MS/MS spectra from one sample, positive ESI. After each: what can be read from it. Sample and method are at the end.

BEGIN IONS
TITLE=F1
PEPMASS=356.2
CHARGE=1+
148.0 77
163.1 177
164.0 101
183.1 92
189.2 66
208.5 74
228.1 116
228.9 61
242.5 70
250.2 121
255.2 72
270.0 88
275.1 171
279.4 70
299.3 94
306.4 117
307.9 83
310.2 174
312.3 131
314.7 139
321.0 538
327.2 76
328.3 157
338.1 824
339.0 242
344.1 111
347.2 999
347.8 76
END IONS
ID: Tentative composition C13H26NO10+. The call may need more than this one scan. It comes off at 32.1 min. Energy setting: 35.

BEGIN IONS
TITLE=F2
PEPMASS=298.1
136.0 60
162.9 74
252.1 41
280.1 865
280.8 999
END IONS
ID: Tentative composition C11H24NO8+. The call may need more than this one scan. It comes off at 30.6 min. Energy setting: 35.

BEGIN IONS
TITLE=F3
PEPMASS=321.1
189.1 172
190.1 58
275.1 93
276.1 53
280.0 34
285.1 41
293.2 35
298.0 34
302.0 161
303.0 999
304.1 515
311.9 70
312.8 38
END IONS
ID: Tentative composition C13H21O9+. The call may need more than this one scan. It comes off at 32.0 min. Energy setting: 35.

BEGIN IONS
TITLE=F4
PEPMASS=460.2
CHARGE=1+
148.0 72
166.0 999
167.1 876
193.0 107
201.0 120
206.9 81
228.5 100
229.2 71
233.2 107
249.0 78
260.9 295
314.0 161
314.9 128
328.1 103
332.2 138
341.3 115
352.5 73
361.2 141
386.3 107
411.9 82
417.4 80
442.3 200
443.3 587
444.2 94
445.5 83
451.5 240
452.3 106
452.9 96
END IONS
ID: Tentative composition C20H30NO11+. The call may need more than this one scan. It comes off at 29.7 min. Energy setting: 35.
Possible structures for C20H29NO11 [M+H]+ (probability): 0.08 O=C(O)C(Cc1ccccc1)NCC1(O)OCC(O)C(OC2OCC(O)C(O)C2O)C1O (in silico) | 0.03 O=C(O)C(Cc1ccccc1)NCC1(O)OCC(OC2OCC(O)C(O)C2O)C(O)C1O (in silico) | 0.89 something else

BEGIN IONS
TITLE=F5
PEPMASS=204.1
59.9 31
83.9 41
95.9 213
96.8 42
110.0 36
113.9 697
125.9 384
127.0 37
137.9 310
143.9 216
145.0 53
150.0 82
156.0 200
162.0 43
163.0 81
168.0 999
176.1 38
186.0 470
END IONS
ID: Tentative composition C8H14NO5+. The call may need more than this one scan. It comes off at 30.0 min. Energy setting: 35.

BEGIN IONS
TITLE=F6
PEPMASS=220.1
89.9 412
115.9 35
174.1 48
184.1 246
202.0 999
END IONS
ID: Tentative composition C9H18NO5+. The call may need more than this one scan. It comes off at 30.2 min. Energy setting: 35.

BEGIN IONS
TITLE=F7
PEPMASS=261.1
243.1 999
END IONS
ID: Tentative composition C11H21N2O5+. The call may need more than this one scan. It comes off at 31.5 min. Energy setting: 35.

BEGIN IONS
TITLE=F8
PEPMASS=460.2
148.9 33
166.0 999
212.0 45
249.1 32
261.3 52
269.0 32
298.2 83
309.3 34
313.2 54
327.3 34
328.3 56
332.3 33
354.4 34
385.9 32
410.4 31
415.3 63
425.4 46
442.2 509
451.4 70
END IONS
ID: Tentative composition C20H30NO11+. The call may need more than this one scan. It comes off at 29.8 min. Energy setting: 35.

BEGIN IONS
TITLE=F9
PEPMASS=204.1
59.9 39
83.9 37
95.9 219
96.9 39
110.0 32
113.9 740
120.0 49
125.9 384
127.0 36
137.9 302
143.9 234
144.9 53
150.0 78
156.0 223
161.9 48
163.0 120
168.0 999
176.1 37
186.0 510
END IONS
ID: Tentative composition C8H14NO5+. The call may need more than this one scan. It comes off at 29.9 min. Energy setting: 35.

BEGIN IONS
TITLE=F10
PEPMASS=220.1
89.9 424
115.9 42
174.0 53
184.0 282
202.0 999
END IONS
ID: Tentative composition C9H18NO5+. The call may need more than this one scan. It comes off at 30.2 min. Energy setting: 35.

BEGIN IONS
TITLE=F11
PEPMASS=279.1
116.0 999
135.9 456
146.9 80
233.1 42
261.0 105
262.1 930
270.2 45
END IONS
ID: Tentative composition C14H19N2O4+. The call may need more than this one scan. It comes off at 30.1 min. Energy setting: 35.

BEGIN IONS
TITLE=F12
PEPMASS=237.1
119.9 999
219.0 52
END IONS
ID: Tentative composition C12H17N2O3+. The call may need more than this one scan. It comes off at 30.4 min. Energy setting: 35.

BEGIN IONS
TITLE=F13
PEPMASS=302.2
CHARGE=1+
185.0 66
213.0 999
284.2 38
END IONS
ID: Tentative composition C14H28N3O4+. The call may need more than this one scan. It comes off at 31.1 min. Energy setting: 35.

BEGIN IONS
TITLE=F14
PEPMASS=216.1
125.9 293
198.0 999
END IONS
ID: Tentative composition C10H18NO4+. The call may need more than this one scan. It comes off at 30.9 min. Energy setting: 35.

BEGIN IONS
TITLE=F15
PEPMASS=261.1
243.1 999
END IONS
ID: Tentative composition C11H21N2O5+. The call may need more than this one scan. It comes off at 31.4 min. Energy setting: 35.

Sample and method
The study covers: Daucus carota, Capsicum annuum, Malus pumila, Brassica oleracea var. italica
Acquired on: LTQ-FT (Thermo Fisher Scientific)
Sample: organism: Citrus unshiu; isolate: KDRI2022_SE62_KP010; tissue: peeled fruit
Title: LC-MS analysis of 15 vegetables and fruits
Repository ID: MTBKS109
